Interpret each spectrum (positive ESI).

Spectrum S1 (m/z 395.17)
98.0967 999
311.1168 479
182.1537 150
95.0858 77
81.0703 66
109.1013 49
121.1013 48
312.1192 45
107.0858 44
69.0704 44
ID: By mass alone: 98.0967 C6H12N+, 95.0858 C7H11+, 81.0703 C6H9+. No formula scored well. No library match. Retention time: 472 s.

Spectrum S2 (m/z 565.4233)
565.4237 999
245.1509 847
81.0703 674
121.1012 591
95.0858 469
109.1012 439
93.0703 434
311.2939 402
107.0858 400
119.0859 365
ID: By mass alone: 119.0859 C9H11+, 109.1012 C8H13+, 107.0858 C8H11+, 95.0858 C7H11+, 93.0703 C7H9+, 81.0703 C6H9+. No formula scored well. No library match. Retention time: 472 s.

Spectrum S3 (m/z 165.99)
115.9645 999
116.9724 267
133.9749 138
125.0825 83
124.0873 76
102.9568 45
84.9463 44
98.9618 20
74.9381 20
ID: Reads as inorganic or metal-containing ion. Retention time: 472 s.

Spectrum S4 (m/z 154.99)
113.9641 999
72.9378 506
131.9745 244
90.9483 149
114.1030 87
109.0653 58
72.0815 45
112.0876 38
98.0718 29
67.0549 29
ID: Reads as inorganic or metal-containing ion. Retention time: 472 s.

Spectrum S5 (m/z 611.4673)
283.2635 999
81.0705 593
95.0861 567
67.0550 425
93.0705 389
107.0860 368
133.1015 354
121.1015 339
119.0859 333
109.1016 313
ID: By mass alone: 119.0859 C9H11+, 109.1016 C8H13+, 107.0860 C8H11+, 95.0861 C7H11+, 93.0705 C7H9+. No formula scored well. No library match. Retention time: 472 s.

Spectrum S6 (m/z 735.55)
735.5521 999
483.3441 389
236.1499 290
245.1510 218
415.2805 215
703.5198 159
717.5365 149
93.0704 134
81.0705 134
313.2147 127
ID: By mass alone: 93.0704 C7H9+, 81.0705 C6H9+. No formula scored well. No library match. Retention time: 472 s.

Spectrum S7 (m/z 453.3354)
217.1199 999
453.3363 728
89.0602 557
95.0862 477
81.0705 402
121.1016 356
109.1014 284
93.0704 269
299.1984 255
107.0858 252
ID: By mass alone: 109.1014 C8H13+, 107.0858 C8H11+, 95.0862 C7H11+, 93.0704 C7H9+, 89.0602 C4H9O2+, 81.0705 C6H9+. Commonly read as 89.0602 (polyethylene glycol unit), though other structures fit. No formula scored well. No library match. Retention time: 473 s.

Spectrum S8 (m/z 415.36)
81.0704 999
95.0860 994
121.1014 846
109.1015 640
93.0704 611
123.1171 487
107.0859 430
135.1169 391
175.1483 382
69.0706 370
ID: By mass alone: 123.1171 C9H15+, 109.1015 C8H13+, 107.0859 C8H11+, 95.0860 C7H11+, 93.0704 C7H9+, 81.0704 C6H9+. No formula scored well. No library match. Retention time: 473 s.

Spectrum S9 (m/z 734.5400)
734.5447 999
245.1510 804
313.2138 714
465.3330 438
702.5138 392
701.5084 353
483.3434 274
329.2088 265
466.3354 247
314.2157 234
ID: No formula scored well. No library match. Retention time: 474 s.

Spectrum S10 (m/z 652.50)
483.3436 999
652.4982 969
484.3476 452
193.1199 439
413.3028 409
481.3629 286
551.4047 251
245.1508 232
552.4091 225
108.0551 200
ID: No formula scored well. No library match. Retention time: 474 s.

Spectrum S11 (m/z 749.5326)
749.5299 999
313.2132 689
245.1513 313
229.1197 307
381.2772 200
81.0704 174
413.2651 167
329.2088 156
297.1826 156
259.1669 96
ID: By mass alone: 81.0704 C6H9+. No formula scored well. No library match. Retention time: 474 s.

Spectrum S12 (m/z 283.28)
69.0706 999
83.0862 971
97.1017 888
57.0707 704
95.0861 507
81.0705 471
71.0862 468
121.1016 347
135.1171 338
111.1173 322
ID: By mass alone: 83.0862 C6H11+. No formula scored well. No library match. Retention time: 475 s.

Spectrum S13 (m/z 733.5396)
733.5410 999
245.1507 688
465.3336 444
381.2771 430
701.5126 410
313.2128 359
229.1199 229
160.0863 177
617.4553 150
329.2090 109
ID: No formula scored well. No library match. Retention time: 475 s.

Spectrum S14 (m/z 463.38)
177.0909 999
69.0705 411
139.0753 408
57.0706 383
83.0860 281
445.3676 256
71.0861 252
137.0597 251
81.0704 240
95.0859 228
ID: By mass alone: 95.0859 C7H11+, 83.0860 C6H11+, 81.0704 C6H9+, 71.0861 C5H11+, 69.0705 C5H9+. No formula scored well. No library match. Retention time: 476 s.

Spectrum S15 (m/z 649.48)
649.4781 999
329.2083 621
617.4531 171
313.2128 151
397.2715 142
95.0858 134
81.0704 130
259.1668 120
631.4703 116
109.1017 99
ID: By mass alone: 109.1017 C8H13+, 95.0858 C7H11+, 81.0704 C6H9+. No formula scored well. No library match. Retention time: 477 s.

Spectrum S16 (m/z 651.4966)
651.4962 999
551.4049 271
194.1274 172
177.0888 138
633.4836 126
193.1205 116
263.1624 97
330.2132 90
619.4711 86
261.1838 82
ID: No formula scored well. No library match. Retention time: 477 s.

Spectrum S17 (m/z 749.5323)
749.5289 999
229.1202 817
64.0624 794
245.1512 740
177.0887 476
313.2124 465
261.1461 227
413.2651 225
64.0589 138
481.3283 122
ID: No formula scored well. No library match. Retention time: 478 s.

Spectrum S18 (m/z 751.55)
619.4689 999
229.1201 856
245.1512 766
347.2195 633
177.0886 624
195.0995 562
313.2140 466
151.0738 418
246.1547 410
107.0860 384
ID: By mass alone: 107.0860 C8H11+. No formula scored well. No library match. Retention time: 478 s.

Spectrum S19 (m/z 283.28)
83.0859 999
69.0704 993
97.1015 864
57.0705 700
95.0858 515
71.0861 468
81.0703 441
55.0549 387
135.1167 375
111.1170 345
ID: By mass alone: 83.0859 C6H11+, 81.0703 C6H9+, 71.0861 C5H11+, 69.0704 C5H9+. No formula scored well. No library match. Retention time: 478 s.

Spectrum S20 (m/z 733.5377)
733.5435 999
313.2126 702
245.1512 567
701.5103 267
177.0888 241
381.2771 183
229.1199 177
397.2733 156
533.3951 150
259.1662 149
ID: No formula scored well. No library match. Retention time: 479 s.

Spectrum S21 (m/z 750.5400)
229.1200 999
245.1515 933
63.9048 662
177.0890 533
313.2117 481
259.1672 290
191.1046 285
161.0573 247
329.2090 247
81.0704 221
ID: By mass alone: 81.0704 C6H9+. No formula scored well. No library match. Retention time: 479 s.

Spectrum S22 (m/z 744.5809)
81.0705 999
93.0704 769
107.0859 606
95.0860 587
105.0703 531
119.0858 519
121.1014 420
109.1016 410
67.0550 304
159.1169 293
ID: By mass alone: 159.1169 C12H15+, 119.0858 C9H11+, 109.1016 C8H13+, 107.0859 C8H11+, 105.0703 C8H9+, 95.0860 C7H11+, 93.0704 C7H9+, 81.0705 C6H9+. No formula scored well. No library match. Retention time: 479 s.

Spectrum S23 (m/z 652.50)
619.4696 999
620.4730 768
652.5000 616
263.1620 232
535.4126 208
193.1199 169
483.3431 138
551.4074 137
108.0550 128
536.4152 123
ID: No formula scored well. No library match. Retention time: 479 s.

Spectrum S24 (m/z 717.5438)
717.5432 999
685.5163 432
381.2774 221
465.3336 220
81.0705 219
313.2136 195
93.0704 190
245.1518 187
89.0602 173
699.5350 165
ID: By mass alone: 93.0704 C7H9+, 89.0602 C4H9O2+, 81.0705 C6H9+. Commonly read as 89.0602 (polyethylene glycol unit), though other structures fit. No formula scored well. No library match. Retention time: 480 s.

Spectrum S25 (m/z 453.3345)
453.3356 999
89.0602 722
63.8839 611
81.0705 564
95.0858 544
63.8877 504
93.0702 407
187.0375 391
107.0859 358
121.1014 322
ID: By mass alone: 107.0859 C8H11+, 95.0858 C7H11+, 93.0702 C7H9+, 89.0602 C4H9O2+, 81.0705 C6H9+. Commonly read as 89.0602 (polyethylene glycol unit), though other structures fit. No formula scored well. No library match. Retention time: 480 s.

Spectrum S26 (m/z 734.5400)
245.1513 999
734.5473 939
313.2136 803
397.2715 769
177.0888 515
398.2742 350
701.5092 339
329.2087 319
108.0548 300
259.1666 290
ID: No formula scored well. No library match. Retention time: 481 s.

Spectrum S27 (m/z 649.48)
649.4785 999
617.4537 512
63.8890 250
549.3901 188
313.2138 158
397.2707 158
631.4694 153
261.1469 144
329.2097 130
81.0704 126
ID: By mass alone: 81.0704 C6H9+. No formula scored well. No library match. Retention time: 481 s.

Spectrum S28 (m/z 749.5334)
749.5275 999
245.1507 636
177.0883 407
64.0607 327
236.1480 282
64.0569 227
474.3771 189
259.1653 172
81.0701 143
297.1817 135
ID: By mass alone: 81.0701 C6H9+. No formula scored well. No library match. Retention time: 481 s.

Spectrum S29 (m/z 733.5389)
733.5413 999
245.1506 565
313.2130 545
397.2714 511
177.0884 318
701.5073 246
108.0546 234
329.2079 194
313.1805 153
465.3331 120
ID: No formula scored well. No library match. Retention time: 482 s.

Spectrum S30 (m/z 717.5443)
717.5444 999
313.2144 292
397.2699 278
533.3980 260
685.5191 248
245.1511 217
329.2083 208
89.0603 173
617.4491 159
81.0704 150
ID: By mass alone: 89.0603 C4H9O2+, 81.0704 C6H9+. Commonly read as 89.0603 (polyethylene glycol unit), though other structures fit. No formula scored well. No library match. Retention time: 483 s.

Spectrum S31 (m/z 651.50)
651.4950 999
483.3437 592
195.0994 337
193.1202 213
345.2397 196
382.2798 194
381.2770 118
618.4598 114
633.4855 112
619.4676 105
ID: No formula scored well. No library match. Retention time: 485 s.

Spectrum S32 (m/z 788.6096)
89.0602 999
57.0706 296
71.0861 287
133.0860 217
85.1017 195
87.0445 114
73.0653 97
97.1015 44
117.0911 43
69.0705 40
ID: By mass alone: 89.0602 C4H9O2+, 87.0445 C4H7O2+, 85.1017 C6H13+, 73.0653 C4H9O+, 71.0861 C5H11+. Commonly read as 89.0602 (polyethylene glycol unit), though other structures fit. No formula scored well. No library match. Retention time: 485 s.

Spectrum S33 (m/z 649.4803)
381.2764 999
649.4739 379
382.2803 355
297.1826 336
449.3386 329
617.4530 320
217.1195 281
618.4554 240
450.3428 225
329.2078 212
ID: No formula scored well. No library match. Retention time: 486 s.

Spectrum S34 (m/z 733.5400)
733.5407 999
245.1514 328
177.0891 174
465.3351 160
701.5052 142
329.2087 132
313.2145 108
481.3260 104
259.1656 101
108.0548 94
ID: No formula scored well. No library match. Retention time: 486 s.

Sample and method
Sample origin: Euphorbiaceae
Acquired on: Q-Exactive Plus
Preparation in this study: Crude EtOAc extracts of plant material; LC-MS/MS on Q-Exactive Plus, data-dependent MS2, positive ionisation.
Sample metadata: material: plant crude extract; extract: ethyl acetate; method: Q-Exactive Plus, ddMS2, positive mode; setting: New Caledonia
Dataset: New Caledonian Euphorbiaceae part2
